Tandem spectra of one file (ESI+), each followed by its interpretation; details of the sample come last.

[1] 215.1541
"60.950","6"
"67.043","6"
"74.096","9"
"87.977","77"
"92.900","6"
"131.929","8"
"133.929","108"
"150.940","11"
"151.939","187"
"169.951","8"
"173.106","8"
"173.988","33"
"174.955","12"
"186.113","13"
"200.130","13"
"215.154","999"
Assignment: Reads as inorganic or metal-containing ion. Observed at 532 s.

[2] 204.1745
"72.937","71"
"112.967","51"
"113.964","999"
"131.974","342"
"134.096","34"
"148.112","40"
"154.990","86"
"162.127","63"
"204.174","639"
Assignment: Tentative composition C14H22N+. This spectrum alone may not be enough to confirm it. Much of the strong signal is not assigned to this ion. Observed at 533 s.

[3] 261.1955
"162.127","41" = C11H16N+ (C5H9NO lost)
"162.815","29"
"176.143","61" = C12H18N+ (C4H7NO lost)
"202.159","67" = C14H20N+ (C2H5NO lost)
"261.196","999" = C16H25N2O+ (precursor)
Assignment: C16H25N2O+; most likely C16H24N2O as [M+H]+. No structure assigned. Observed at 534 s.

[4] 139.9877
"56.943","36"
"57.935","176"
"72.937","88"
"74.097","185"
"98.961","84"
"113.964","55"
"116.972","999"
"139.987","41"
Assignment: Reads as inorganic or metal-containing ion. Observed at 535 s.

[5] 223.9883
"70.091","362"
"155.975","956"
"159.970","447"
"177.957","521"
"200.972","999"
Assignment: Reads as inorganic or metal-containing ion. Observed at 536 s.

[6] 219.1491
"72.081","29" = C4H10N+
"76.934","18"
"112.855","15"
"119.087","18"
"134.096","80" = C9H12N+ (C4H7NO lost)
"136.964","65"
"148.112","268" = C10H14N+ (C3H5NO lost)
"154.974","60"
"155.933","23"
"160.112","88" = C11H14N+ (C2H5NO lost)
"162.127","74" = C11H16N+ (C2H3NO lost)
"174.127","119" = C12H16N+ (CH3NO lost)
"176.143","122" = C12H18N+ (HNCO lost)
"202.159","71"
"219.149","999" = C13H19N2O+ (precursor)
Assignment: C13H19N2O+; most likely C13H18N2O as [M+H]+. No structure assigned. Observed at 538 s.

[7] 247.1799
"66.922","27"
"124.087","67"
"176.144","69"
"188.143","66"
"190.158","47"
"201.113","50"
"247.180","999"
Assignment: Ion formula C15H23N2O+; adduct and structure open. A better scan would help confirm this. Observed at 539 s.

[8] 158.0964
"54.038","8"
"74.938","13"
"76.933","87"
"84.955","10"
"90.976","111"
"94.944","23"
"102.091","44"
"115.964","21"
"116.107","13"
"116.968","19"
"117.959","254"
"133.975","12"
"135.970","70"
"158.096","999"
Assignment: Reads as inorganic or metal-containing ion. Observed at 540 s.

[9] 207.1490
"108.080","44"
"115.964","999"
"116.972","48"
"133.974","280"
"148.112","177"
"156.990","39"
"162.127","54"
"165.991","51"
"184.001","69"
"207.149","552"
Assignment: Tentative composition C12H19N2O+. This spectrum alone may not be enough to confirm it. Much of the strong signal is not assigned to this ion. Observed at 541 s.

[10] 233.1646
"58.955","13"
"68.917","14"
"72.081","17" = C4H10N+
"148.084","37"
"148.112","174" = C10H14N+ (C4H7NO lost)
"158.111","16"
"162.127","62" = C11H16N+ (C3H5NO lost)
"168.946","17"
"174.127","186" = C12H16N+ (C2H5NO lost)
"175.132","19"
"176.144","24" = C12H18N+ (C2H3NO lost)
"190.158","38" = C13H20N+ (HNCO lost)
"233.165","999" = C14H21N2O+ (precursor)
Assignment: C14H21N2O+; most likely C14H20N2O as [M+H]+. No structure assigned. Observed at 543 s.

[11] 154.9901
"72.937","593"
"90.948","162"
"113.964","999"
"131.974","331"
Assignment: Reads as inorganic or metal-containing ion. Observed at 543 s.

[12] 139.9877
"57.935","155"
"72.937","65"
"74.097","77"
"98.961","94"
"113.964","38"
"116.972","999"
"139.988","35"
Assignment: Likely nickel adduct ion: NiC4H6N2+. Observed at 545 s.

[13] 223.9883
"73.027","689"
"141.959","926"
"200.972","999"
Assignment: Reads as inorganic or metal-containing ion. A better scan would help confirm this. Observed at 547 s.

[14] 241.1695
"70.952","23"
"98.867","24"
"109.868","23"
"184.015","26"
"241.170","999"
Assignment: Tentative composition C16H21N2+. A better scan would help confirm this. Observed at 547 s.

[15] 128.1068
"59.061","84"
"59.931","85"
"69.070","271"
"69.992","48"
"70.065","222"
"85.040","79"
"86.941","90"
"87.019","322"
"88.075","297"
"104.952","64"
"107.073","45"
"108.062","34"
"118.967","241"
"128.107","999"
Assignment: Tentative composition C7H14NO+. Observed at 548 s.

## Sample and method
Species: Rattus norvegicus
Acquired on: Q Exactive
Setting: site NY
Material: cecum
Extract: 50% MeOH
Method: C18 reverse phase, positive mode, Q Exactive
Title: CMI - SEED - Cecum Metabolomics
